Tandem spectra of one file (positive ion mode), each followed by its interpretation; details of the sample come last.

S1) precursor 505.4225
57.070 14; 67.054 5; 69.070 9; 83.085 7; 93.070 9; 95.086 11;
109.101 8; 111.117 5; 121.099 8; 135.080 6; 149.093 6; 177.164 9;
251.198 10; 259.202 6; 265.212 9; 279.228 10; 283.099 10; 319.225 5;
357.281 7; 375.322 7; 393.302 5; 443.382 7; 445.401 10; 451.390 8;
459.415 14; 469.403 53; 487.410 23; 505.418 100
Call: Formula candidates: C30H58NaO4+ 0.24. Losses from the precursor: H2O to 487.410, 2 H2O to 469.403, CH2O2 to 459.415, C2H4O2 to 445.401. Low-mass fragments fit 111.117 C8H15+, 109.101 C8H13+, 95.086 C7H11+, 93.070 C7H9+, 83.085 C6H11+, 69.070 C5H9+, 67.054 C5H7+, 57.070 C4H9+.

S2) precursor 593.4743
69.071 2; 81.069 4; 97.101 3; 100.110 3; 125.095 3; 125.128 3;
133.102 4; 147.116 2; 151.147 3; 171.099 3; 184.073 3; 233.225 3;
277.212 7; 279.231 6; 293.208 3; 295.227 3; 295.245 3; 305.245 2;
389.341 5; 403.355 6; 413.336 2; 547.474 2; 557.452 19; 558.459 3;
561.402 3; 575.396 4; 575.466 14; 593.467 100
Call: Losses from the precursor: H2O to 575.466, 2 H2O to 557.452. Low-mass fragments fit 147.116 C11H15+, 97.101 C7H13+, 69.071 C5H9+.

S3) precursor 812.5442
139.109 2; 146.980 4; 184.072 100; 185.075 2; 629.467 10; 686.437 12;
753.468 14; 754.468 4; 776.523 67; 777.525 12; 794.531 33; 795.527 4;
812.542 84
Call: Losses from the precursor: H2O to 794.531, 2 H2O to 776.523, C3H9N to 753.468.

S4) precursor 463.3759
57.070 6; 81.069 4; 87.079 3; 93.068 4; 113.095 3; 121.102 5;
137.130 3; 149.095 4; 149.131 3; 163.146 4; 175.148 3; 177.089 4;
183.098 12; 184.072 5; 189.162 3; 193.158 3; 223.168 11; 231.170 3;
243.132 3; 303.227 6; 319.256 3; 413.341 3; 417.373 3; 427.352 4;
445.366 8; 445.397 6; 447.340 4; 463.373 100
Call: Formula candidates: C27H52NaO4+ 0.14. Losses from the precursor: H2O to 445.366, 2 H2O to 427.352, CH2O2 to 417.373. Low-mass fragments fit 121.102 C9H13+, 57.070 C4H9+.

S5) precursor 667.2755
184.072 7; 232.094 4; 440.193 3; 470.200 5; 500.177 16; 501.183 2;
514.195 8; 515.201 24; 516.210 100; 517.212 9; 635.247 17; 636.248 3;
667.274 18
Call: Best ion formula, uncertain: C35H40N4NaO8+. Confidence 0.51.
Peaks:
  m/z 635.247 C34H36N4NaO7+ (CH4O lost)
  m/z 667.274 C35H40N4NaO8+ (precursor)

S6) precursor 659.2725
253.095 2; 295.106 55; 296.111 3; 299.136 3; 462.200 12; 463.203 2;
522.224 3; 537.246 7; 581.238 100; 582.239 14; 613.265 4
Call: Formula candidates: C40H39N2O7+ 0.08.

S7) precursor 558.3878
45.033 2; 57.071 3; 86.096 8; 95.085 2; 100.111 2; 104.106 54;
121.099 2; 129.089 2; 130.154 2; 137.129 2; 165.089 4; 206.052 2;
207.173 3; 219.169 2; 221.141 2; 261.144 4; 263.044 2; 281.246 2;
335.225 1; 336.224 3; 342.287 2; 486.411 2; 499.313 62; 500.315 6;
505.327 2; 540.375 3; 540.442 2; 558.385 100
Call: Likely formula C28H58NO6P ([M+Na]+, ion C28H58NNaO6P+). Class: Glycerophospholipids. Confidence 0.93.
Peaks:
  m/z 57.071 C4H9+
  m/z 86.096 C5H12N+
  m/z 104.106 C5H14NO+
  m/z 165.089 C8H14NaO2+
  m/z 499.313 C25H49NaO6P+ (C3H9N lost)
  m/z 540.375 C28H56NNaO5P+ (H2O lost)
  m/z 558.385 C28H58NNaO6P+ (precursor)

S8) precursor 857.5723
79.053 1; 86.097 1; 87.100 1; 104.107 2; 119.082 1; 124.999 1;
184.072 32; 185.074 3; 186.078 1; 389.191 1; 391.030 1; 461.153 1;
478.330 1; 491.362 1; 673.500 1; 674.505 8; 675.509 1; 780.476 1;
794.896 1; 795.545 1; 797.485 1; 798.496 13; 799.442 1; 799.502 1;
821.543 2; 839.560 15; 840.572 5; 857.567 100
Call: Losses from the precursor: H2O to 839.560, C3H9N to 798.496. Low-mass fragments fit 104.107 C5H14NO+.

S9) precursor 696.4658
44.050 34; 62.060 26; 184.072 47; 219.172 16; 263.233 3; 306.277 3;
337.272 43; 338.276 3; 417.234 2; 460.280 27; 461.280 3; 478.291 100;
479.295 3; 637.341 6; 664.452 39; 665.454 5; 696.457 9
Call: Low-mass fragments fit 62.060 C2H8NO+, 44.050 C2H6N+.

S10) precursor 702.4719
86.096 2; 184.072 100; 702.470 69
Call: Likely the lipid PS O-31:3 (C37H68NO9P, [M+H]+). Confidence 0.70.
Peaks:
  m/z 184.072 C5H15NO4P+
  m/z 702.470 C37H69NO9P+ (precursor)

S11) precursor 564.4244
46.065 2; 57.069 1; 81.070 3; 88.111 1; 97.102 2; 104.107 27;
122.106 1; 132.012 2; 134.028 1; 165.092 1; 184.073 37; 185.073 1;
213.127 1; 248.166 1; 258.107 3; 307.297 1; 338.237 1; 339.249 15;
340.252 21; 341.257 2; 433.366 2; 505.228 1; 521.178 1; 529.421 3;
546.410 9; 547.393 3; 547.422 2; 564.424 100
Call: Low-mass fragments fit 104.107 C5H14NO+, 97.102 C7H13+, 81.070 C6H9+. Possible markers: 104.107 (choline).

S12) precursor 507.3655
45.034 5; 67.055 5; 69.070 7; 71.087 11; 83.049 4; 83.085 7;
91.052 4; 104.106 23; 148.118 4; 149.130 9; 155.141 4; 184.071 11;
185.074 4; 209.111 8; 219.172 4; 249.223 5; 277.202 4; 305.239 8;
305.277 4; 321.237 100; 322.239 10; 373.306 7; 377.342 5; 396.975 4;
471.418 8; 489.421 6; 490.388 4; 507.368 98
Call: Low-mass fragments fit 104.106 C5H14NO+, 83.085 C6H11+, 71.087 C5H11+, 69.070 C5H9+, 67.055 C5H7+. Possible markers: 104.106 (choline).

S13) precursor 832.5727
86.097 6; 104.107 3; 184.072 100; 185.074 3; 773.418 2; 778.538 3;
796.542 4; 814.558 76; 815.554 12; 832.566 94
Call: Likely formula C44H82NO11P ([M+H]+, ion C44H83NO11P+). Class: Glycerophospholipids. Confidence 0.97.
Chance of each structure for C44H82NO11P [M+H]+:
  p-isopgf2-pc, CCCCCCCCCCCCCCCC(=O)OCC(COP(=O)([O-])OCC[N+](C)(C)C)OC(=O)CCCC=CCC1C(O)CC(O)C1C=CC(O)CCCCC: 16%
  CCCCCCCCCCCCCCCC(=O)OC(COC(=O)CCCC=CCC1C(O)CC(O)C1C=CC(O)CCCCC)COP(=O)([O-])OCC[N+](C)(C)C: 10%
  not listed: 74%
Peaks:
  m/z 86.097 C5H12N+
  m/z 184.072 C5H15NO4P+
  m/z 814.558 C44H81NO10P+ (H2O lost)
  m/z 832.566 C44H83NO11P+ (precursor)

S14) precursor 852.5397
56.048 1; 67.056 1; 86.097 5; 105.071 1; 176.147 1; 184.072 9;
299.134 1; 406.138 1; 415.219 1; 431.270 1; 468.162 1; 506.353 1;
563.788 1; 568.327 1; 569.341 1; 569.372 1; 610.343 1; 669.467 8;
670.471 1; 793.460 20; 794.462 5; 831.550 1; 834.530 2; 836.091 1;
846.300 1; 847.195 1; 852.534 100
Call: Losses from the precursor: H2O to 834.530. Low-mass fragments fit 86.097 C5H12N+.

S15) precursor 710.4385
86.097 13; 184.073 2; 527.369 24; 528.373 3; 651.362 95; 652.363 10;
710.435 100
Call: Tentatively the lipid PC 28:3;O (C36H66NO9P, [M+Na]+). Confidence 0.79.
Peaks:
  m/z 86.097 C5H12N+
  m/z 651.362 C33H57NaO9P+ (C3H9N lost)
  m/z 710.435 C36H66NNaO9P+ (precursor)

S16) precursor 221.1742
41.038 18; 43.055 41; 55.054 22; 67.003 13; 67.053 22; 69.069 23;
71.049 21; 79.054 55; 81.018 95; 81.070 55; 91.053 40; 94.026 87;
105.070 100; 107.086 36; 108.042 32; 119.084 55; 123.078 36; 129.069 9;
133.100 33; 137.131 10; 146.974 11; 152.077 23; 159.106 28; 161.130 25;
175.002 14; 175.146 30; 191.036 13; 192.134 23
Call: Formula candidates: C11H25O4+ 0.62. Top candidate: [M+H]+ of C11H24O4. Assuming C11H25O4+: fragment formulas: 137.131 C10H17+, 133.100 C10H13+, 119.084 C9H11+, 107.086 C8H11+, 105.070 C8H9+, 91.053 C7H7+, 81.070 C6H9+, 81.018 CH5O4+, 79.054 C6H7+, 71.049 C4H7O+, 69.069 C5H9+, 67.053 C5H7+, 67.003 H3O4+, 55.054 C4H7+, 43.055 C3H7+, 41.038 C3H5+.

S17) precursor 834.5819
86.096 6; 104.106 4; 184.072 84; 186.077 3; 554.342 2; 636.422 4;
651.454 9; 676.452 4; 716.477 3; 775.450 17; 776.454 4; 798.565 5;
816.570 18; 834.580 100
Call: Tentatively the lipid PC 36:2;O3 (C44H84NO11P, [M+H]+). Confidence 0.70.
Peaks:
  m/z 86.096 C5H12N+
  m/z 104.106 C5H14NO+
  m/z 184.072 C5H15NO4P+
  m/z 636.422 C32H63NO9P+
  m/z 676.452 C35H67NO9P+
  m/z 798.565 C44H81NO9P+ (2 H2O lost)
  m/z 816.570 C44H83NO10P+ (H2O lost)
  m/z 834.580 C44H85NO11P+ (precursor)

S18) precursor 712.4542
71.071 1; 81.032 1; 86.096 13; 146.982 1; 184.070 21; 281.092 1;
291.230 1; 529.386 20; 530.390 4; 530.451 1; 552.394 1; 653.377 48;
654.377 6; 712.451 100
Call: Losses from the precursor: C3H9N to 653.377. Low-mass fragments fit 86.096 C5H12N+.

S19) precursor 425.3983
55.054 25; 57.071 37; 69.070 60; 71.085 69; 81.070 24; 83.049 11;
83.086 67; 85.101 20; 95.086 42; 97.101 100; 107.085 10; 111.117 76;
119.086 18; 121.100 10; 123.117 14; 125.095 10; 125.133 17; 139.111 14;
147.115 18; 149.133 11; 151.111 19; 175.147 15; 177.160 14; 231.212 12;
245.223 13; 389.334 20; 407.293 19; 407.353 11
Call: Likely formula C27H52O3 ([M+H]+, ion C27H53O3+). Confidence 0.74.
Peaks:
  m/z 55.054 C4H7+
  m/z 57.071 C4H9+
  m/z 69.070 C5H9+
  m/z 71.085 C5H11+
  m/z 81.070 C6H9+
  m/z 83.049 C5H7O+
  m/z 83.086 C6H11+
  m/z 85.101 C6H13+
  m/z 95.086 C7H11+
  m/z 97.101 C7H13+
  m/z 107.085 C8H11+
  m/z 111.117 C8H15+
  m/z 119.086 C9H11+
  m/z 121.100 C9H13+
  m/z 123.117 C9H15+
  m/z 125.095 C8H13O+
  m/z 125.133 C9H17+
  m/z 139.111 C9H15O+
  m/z 147.115 C11H15+
  m/z 149.133 C11H17+
  m/z 151.111 C10H15O+
  m/z 175.147 C13H19+
  m/z 231.212 C17H27+

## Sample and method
Sample origin: Homo sapiens
Instrument: 6545 Q-TOF LC/MS
Dataset: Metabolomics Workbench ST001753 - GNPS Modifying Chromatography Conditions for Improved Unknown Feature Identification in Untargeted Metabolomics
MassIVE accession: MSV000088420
